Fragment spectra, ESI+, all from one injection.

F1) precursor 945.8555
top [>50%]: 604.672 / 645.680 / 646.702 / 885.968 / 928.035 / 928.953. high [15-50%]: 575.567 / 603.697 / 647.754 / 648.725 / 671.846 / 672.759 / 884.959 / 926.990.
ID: Tentative composition C59H113N2O6+. Another ion of the same compound would help confirm this. RT 1736 s.

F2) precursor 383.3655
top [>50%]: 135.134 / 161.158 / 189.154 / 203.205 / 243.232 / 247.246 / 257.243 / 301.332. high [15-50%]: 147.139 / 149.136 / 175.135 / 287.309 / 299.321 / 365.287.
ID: The ion is C28H47+. This scan alone may not settle the call. Much of the strong signal is not assigned to this ion. RT 1739 s.

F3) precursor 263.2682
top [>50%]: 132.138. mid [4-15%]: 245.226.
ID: Tentative composition C14H35N2O2+. (p = 0.74). RT 1740 s.
Peak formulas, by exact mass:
- m/z 132.138 C7H18NO+

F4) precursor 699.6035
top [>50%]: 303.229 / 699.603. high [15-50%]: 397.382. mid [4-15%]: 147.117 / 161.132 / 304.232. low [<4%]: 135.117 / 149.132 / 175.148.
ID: [M+Na]+ of C47H80O2; probably SE 29:1/18:2, CCCCCC=CCC=CCCCCCCCC(=O)OC1CCC2(C)C(=CCC3C2CCC2(C)C(C(C)CCC(CC)C(C)C)CCC32)C1 or a near isomer. Class: Steroids and steroid derivatives. (p = 0.79). RT 1750 s.
Candidates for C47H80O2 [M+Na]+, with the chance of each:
- SE 29:1/18:2, CCCCCC=CCC=CCCCCCCCC(=O)OC1CCC2(C)C(=CCC3C2CCC2(C)C(C(C)CCC(CC)C(C)C)CCC32)C1 (79%)
- none of these (21%)
Peak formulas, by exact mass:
- m/z 147.117 C11H15+
- m/z 161.132 C12H17+
- m/z 303.229 C18H32NaO2+
- m/z 397.382 C29H49+
- m/z 699.603 precursor

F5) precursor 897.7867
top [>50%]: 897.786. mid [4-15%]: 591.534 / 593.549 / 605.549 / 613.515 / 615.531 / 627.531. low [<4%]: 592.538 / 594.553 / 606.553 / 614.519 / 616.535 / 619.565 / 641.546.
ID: C56H106NaO6+; most likely C56H106O6 as [M+Na]+. No structure assigned. (p = 0.82). RT 1751 s.
Peak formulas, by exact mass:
- m/z 591.534 C38H71O4+
- m/z 605.549 C39H73O4+
- m/z 613.515 C38H70NaO4+
- m/z 619.565 C40H75O4+
- m/z 627.531 C39H72NaO4+
- m/z 641.546 C40H74NaO4+
- m/z 897.786 precursor

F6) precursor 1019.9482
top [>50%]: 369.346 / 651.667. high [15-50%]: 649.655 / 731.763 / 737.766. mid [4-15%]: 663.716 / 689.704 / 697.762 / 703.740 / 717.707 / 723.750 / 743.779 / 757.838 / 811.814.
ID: Tentative composition C72H123O2+. This scan alone may not settle the call. Much of the strong signal is not assigned to this ion. RT 1761 s.

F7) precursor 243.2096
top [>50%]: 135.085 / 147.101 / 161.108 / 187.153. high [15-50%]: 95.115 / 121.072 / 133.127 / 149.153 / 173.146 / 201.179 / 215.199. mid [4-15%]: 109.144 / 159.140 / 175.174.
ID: The ion is C18H27+. This scan alone may not settle the call. Much of the strong signal is not assigned to this ion. RT 1762 s.

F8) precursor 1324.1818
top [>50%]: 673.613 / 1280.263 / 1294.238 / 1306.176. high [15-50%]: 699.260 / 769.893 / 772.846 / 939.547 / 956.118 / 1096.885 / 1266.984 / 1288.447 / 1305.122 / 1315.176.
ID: The ion is C90H156NaO4+. Another ion of the same compound would help confirm this. RT 1763 s.

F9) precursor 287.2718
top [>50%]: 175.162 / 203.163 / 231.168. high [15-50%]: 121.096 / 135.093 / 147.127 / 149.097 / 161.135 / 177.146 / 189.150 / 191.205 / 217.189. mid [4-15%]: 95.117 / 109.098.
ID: Tentative composition C21H35+. This scan alone may not settle the call. Much of the strong signal is not assigned to this ion. RT 1766 s.

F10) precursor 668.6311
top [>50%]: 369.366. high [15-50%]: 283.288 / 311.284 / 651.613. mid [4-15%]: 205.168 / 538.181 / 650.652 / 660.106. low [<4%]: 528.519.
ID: The ion is C45H82NO2+. This scan alone may not settle the call. RT 1767 s.

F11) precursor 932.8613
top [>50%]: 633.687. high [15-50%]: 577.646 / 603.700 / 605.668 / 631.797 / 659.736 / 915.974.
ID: Tentative composition C59H114NO6+. RT 1768 s.

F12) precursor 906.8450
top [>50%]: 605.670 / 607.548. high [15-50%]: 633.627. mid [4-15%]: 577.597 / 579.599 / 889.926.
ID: Tentative composition C57H112NO6+. RT 1770 s.

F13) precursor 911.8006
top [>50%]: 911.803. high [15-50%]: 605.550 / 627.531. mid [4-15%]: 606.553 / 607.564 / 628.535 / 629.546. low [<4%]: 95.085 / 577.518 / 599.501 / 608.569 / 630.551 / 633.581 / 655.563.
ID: C57H108NaO6+; most likely C57H108O6 as [M+Na]+. No structure assigned. (p = 0.87). RT 1770 s.
Peak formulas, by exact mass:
- m/z 95.085 C7H11+
- m/z 577.518 C37H69O4+
- m/z 599.501 C37H68NaO4+
- m/z 605.550 C39H73O4+
- m/z 627.531 C39H72NaO4+
- m/z 633.581 C41H77O4+
- m/z 655.563 C41H76NaO4+
- m/z 911.803 precursor

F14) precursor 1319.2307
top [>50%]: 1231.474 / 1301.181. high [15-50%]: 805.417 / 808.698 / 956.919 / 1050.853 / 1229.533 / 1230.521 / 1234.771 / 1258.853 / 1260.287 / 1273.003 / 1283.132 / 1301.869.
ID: Tentative composition C90H160NO4+. Another ion of the same compound would help confirm this. RT 1770 s.

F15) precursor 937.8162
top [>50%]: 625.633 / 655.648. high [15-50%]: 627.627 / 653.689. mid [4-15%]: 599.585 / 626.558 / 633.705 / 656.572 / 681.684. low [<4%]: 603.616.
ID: The ion is C59H110NaO6+. This scan alone may not settle the call. RT 1771 s.

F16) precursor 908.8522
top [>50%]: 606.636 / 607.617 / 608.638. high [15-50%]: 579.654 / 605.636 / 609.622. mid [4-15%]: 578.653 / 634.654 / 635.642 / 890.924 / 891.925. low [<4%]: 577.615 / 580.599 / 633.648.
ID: The ion is C57H112NO6+. The selected precursor is its M+2 isotope peak. RT 1773 s.

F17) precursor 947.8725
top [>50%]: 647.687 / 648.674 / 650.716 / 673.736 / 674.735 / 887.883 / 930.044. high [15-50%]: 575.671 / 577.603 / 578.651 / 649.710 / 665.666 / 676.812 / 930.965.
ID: Tentative composition C59H115N2O6+. Another ion of the same compound would help confirm this. RT 1776 s.

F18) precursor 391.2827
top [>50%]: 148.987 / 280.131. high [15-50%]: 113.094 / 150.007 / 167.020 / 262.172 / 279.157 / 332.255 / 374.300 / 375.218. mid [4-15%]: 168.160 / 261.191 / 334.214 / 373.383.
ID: C24H39O4+; most likely C24H38O4 as [M+H]+. No structure assigned. Much of the strong signal is not assigned to this ion. RT 1791 s.

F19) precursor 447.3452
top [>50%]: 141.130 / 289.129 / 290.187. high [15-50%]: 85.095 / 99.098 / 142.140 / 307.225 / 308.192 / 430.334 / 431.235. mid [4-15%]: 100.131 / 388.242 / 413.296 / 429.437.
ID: Tentative composition C28H47O4+. Much of the strong signal is not assigned to this ion. RT 1799 s.

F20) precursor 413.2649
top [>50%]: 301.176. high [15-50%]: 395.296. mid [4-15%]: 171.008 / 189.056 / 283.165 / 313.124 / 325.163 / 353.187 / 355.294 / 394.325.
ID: Tentative composition C24H38NaO4+. This scan alone may not settle the call. (p = 0.70). RT 1819 s.
Peak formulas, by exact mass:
- m/z 301.176 C17H26NaO3+

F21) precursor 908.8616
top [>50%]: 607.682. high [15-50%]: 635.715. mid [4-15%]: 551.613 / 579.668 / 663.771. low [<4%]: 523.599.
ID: Tentative composition C57H114NO6+. This scan alone may not settle the call. RT 1822 s.

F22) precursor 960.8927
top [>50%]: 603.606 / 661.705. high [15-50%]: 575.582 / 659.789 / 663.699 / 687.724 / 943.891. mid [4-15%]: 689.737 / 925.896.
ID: Tentative composition C61H118NO6+. (p = 0.76). RT 1825 s.
Peak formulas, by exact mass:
- m/z 603.606 C41H79O2+
- m/z 663.699 C45H91O2+
- m/z 943.891 C61H117NO5+•

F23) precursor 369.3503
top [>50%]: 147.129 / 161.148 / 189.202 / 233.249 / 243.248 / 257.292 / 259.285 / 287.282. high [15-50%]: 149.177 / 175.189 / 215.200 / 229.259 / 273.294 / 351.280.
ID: Tentative composition C27H45+. This scan alone may not settle the call. Much of the strong signal is not assigned to this ion. RT 1833 s.

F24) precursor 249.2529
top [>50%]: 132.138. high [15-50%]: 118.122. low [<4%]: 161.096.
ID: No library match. No confident formula. Low-mass fragments fit 132.138 C7H18NO+, 118.122 C6H16NO+. RT 1834 s.

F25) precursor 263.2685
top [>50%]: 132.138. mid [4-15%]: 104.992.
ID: Tentative composition C14H35N2O2+. (p = 0.74). RT 1836 s.
Peak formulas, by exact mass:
- m/z 132.138 C7H18NO+

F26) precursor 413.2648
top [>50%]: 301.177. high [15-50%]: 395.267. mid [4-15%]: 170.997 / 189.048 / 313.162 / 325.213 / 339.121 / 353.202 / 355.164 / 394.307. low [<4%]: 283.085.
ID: Tentative composition C24H38NaO4+. This scan alone may not settle the call. (p = 0.83). RT 1856 s.
Candidates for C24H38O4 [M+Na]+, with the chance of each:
- Dioctyl Phthalate, CCCCCCCCOC(=O)c1ccccc1C(=O)OCCCCCCCC (17%)
- none of these (83%)
Peak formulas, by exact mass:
- m/z 301.177 C17H26NaO3+
- m/z 325.213 C20H30NaO2+

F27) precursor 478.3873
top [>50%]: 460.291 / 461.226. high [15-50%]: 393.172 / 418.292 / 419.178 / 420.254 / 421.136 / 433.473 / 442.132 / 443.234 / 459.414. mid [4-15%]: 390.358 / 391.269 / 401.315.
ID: Tentative composition C29H52NO4+. RT 1860 s.

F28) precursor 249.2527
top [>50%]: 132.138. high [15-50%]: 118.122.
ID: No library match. No confident formula. Low-mass fragments fit 132.138 C7H18NO+, 118.122 C6H16NO+. RT 1860 s.

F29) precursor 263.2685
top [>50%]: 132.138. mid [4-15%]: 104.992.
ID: Tentative composition C14H35N2O2+. (p = 0.74). RT 1874 s.
Peak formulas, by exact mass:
- m/z 132.138 C7H18NO+

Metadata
Mass spectrometer: LTQ Velos ETD
Run type: pooled QC
Method: LC-MS/MS lipidomics positive mode
Title: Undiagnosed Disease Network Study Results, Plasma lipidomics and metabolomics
